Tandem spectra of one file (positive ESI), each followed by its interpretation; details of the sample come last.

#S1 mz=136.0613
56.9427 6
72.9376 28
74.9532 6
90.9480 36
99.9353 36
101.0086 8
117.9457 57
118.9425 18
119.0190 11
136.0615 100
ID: Reads as inorganic or metal-containing ion. (p = 0.80). RT = 1.3 min

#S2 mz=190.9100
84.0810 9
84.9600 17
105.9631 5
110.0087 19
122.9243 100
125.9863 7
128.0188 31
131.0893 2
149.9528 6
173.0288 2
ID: Reads as inorganic or metal-containing ion. (p = 0.80). RT = 1.3 min

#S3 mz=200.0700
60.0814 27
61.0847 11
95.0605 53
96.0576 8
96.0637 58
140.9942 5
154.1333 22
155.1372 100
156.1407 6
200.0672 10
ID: Low-mass fragments fit 95.0605 C5H7N2+, 60.0814 C3H10N+. RT = 1.3 min

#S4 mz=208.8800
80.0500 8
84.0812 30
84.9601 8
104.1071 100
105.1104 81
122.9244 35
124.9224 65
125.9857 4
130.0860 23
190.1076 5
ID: Reads as inorganic or metal-containing ion. A better scan would help confirm this. (p = 0.78). RT = 1.3 min

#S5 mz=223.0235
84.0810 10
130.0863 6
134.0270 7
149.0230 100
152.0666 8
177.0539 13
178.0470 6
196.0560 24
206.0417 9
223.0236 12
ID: Mass differences fit C2H2O3 to 149.0230. Candidate ion formulas, none certain: C10H7O6+, score 0.13. RT = 1.3 min

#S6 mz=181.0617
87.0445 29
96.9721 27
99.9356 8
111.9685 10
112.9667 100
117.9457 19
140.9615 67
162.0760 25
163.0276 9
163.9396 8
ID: Low-mass fragments fit 87.0445 C4H7O2+. RT = 1.3 min

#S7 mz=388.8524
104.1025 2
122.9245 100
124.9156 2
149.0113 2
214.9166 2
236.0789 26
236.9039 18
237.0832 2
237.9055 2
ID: Reads as inorganic or metal-containing ion. A better scan would help confirm this. (p = 0.62). RT = 1.3 min

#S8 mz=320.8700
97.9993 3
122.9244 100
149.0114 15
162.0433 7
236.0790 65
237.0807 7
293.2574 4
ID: Reads as inorganic or metal-containing ion. A better scan would help confirm this. (p = 0.68). RT = 1.3 min

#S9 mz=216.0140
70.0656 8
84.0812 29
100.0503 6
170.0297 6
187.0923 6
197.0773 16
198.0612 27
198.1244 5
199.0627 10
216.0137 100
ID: Unknown. RT = 1.4 min

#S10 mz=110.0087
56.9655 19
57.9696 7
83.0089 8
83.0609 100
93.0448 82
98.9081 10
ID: No annotation. RT = 1.4 min

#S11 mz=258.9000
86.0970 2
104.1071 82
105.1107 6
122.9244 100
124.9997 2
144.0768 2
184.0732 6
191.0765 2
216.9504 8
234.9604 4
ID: Probably not a sample metabolite as such: salt cluster ion, C3H3O6Na2K2+. (p = 0.97). RT = 1.4 min

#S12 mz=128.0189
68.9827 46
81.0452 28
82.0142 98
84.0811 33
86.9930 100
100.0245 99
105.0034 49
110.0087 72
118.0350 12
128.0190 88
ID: Probably not a sample metabolite as such: magnesium adduct ion, MgC3H6NO3+. (p = 0.92). RT = 1.4 min

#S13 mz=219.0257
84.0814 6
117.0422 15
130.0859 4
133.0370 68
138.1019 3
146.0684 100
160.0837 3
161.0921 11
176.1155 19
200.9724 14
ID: Ion formula probably C6H12KO6+. A better scan would help confirm this. Much of the strong signal is not assigned to this ion. RT = 1.4 min

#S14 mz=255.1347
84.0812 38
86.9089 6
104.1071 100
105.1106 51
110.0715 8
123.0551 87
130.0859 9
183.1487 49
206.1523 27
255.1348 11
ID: Low-mass fragments fit 123.0551 C6H7N2O+, 104.1071 C5H14NO+, 84.0812 C5H10N+. RT = 1.4 min

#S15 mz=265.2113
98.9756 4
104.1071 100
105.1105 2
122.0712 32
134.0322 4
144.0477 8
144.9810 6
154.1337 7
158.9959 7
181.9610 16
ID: Low-mass fragments fit 154.1337 C8H16N3+, 104.1071 C5H14NO+. RT = 1.4 min

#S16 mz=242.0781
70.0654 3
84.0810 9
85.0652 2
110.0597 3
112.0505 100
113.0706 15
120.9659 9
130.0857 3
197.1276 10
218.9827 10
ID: Low-mass fragments fit 113.0706 C5H9N2O+, 112.0505 C4H6N3O+, 84.0810 C5H10N+. RT = 1.4 min

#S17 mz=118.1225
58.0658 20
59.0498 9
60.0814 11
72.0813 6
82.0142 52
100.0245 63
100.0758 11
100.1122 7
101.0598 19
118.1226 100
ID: Composition C6H16NO+; not identified further. RT = 1.4 min

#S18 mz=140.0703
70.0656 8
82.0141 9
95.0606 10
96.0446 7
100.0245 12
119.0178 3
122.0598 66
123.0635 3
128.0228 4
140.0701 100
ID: C7H10NO2+; most likely C7H9NO2 as [M+H]+. No structure assigned. A better scan would help confirm this. (p = 0.73). RT = 1.4 min.
Peaks:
  70.0656 C4H8N+ (loss of C3H2O2)
  96.0446 C5H6NO+ (loss of C2H4O)
  122.0598 C7H8NO+ (loss of H2O)
  140.0701 C7H10NO2+ (precursor)

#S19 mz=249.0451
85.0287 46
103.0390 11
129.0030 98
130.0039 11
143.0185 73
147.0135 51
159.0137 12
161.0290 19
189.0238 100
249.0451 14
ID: Mass differences fit C2H4O2 to 189.0238. RT = 1.4 min

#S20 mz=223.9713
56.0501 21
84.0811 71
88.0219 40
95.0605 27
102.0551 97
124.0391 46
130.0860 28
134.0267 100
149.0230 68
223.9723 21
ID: No annotation. RT = 1.4 min

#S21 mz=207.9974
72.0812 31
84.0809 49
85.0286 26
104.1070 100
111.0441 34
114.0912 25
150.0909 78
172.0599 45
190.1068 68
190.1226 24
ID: Not annotated. RT = 1.4 min

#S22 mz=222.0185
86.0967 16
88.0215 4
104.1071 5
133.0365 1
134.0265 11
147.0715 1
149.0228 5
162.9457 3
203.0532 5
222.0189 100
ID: [M+K]+ of C5H13NO4S, probably choline sulfate, C[N+](C)(C)CCOS(=O)(=O)[O-]. This ion alone may not settle the call. (p = 0.72). RT = 1.4 min.
Peaks:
  86.0967 C5H12N+ (loss of HKO4S)
  88.0215 C3H6NS+ (loss of C2H7KO4)
  134.0265 C4H8NO2S+ (loss of CH5KO2)
  162.9457 C2H4KO4S+ (loss of C3H9N)
  222.0189 C5H13KNO4S+ (precursor)

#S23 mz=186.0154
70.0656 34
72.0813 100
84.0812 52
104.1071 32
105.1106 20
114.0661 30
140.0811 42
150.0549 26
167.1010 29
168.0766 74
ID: Composition C5H9KNO4+; not identified further. This ion alone may not settle the call. Much of the strong signal is not assigned to this ion. RT = 1.4 min

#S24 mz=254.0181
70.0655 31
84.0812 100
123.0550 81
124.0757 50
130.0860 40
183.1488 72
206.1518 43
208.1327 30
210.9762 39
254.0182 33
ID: No annotation. RT = 1.4 min

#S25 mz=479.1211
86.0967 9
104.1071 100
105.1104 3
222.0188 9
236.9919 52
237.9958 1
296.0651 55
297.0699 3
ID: Low-mass fragments fit 104.1071 C5H14NO+, 86.0967 C5H12N+. Candidate ion formulas, none certain: C20H23N4O8S+, score 0.13. RT = 1.5 min

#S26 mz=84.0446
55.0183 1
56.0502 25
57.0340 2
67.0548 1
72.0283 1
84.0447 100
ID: C4H6NO+; most likely C4H5NO as [M+H]+. No structure assigned. (p = 0.73). RT = 1.5 min.
Peaks:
  56.0502 C3H6N+ (loss of CO)
  57.0340 C3H5O+ (loss of HCN)
  84.0447 C4H6NO+ (precursor)

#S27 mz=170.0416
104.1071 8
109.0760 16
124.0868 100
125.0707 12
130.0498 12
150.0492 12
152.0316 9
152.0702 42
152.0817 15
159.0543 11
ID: Composition C5H9NNaO4+; not identified further. This ion alone may not settle the call. Much of the strong signal is not assigned to this ion. RT = 1.5 min

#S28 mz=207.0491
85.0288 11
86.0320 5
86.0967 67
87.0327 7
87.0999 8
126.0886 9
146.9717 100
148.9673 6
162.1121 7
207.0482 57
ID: [M+Na]+ of C5H13NO4S, probably choline sulfate, C[N+](C)(C)CCOS(=O)(=O)[O-]. Likely class: Organic sulfuric acids and derivatives. What was isolated is the M+1 isotope of that ion. (p = 0.74). RT = 1.5 min

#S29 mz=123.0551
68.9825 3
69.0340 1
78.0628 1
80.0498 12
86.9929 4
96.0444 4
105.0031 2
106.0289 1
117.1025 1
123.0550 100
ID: [M+H]+ of C6H6N2O, probably Nicotinamide, NC(=O)c1cccnc1. (p = 0.82). RT = 1.5 min.
Candidates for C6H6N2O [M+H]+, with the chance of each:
  Nicotinamide, NC(=O)c1cccnc1: 82%
  not listed: 18%
Peaks:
  69.0340 C4H5O+ (loss of C2H2N2)
  80.0498 C5H6N+ (loss of HNCO)
  96.0444 C5H6NO+ (loss of HCN)
  106.0289 C6H4NO+ (loss of NH3)
  123.0550 C6H7N2O+ (precursor)

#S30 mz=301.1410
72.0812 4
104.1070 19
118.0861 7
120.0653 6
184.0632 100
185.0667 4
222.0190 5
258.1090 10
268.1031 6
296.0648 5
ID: Ion formula probably C16H22NaO4+. A better scan would help confirm this. Much of the strong signal is not assigned to this ion. RT = 1.5 min

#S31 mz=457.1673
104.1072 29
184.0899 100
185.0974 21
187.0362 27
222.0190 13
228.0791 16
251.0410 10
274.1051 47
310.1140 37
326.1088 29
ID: Ion formula probably C18H29N6O4S2+. (p = 0.52). RT = 1.5 min.
Candidates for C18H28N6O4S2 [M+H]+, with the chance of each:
  C[N+](C)(C)C(Cc1[nH]cnc1SSc1nc[nH]c1CC(C(=O)[O-])[N+](C)(C)C)C(=O)[O-]: 26%
  CN(C)C(Cc1ncn(C)c1SSc1c(CC(C(=O)O)N(C)C)ncn1C)C(=O)O: 15%
  not listed: 59%
Peaks:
  104.1072 C5H14NO+
  184.0899 C8H14N3S+
  228.0791 C9H14N3O2S+
  326.1088 C13H20N5OS2+ (loss of C5H9NO3)

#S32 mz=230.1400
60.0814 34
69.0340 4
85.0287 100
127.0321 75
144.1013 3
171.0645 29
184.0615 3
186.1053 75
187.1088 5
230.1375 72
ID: Low-mass fragments fit 85.0287 C4H5O2+, 60.0814 C3H10N+. RT = 1.5 min

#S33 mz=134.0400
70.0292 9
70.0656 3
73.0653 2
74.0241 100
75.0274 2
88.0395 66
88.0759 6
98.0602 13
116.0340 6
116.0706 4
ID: Low-mass fragments fit 70.0292 C3H4NO+. RT = 1.5 min

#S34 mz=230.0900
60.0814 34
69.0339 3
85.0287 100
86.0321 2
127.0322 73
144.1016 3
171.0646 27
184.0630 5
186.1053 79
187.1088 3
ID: Low-mass fragments fit 85.0287 C4H5O2+, 60.0814 C3H10N+. RT = 1.5 min

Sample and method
Listed for the study as a whole: Bacteria, Fungi
Instrument: Q Exactive Plus
Study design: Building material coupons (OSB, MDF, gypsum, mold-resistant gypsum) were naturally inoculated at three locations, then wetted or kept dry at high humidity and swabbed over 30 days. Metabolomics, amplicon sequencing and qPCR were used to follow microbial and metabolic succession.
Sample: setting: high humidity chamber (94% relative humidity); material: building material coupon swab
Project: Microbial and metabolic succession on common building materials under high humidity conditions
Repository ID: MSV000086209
